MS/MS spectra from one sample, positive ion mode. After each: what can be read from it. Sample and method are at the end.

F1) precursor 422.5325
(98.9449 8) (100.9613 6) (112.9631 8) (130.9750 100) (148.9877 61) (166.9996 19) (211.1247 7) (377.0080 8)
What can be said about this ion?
Reads as inorganic or metal-containing ion. Estimated probability 0.80. Retention 587 s.

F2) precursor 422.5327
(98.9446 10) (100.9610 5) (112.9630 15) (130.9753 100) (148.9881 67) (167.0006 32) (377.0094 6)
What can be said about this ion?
Reads as inorganic or metal-containing ion. Estimated probability 0.80. Retention 585 s.

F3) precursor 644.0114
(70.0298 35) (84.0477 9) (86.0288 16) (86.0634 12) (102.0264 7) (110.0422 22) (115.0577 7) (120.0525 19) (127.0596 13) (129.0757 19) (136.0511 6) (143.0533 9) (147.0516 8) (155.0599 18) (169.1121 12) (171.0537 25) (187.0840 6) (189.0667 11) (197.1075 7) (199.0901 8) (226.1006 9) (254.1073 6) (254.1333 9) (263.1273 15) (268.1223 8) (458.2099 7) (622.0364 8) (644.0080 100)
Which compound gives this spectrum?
Reads as inorganic or metal-containing ion. This scan alone may not settle the call. Estimated probability 0.77. Retention 585 s.

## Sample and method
Species named by the depositors: Skin microbe isolates
Acquired on: impact HD
Preparation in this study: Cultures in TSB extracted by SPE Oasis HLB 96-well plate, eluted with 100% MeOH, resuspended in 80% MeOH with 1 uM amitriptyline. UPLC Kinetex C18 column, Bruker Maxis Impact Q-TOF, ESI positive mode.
This injection: extract: SPE HLB, 100% MeOH elution; medium: TSB; material: culture extract of skin isolate; setting: human skin isolate
Title: Human Skin Microbiome Isolates
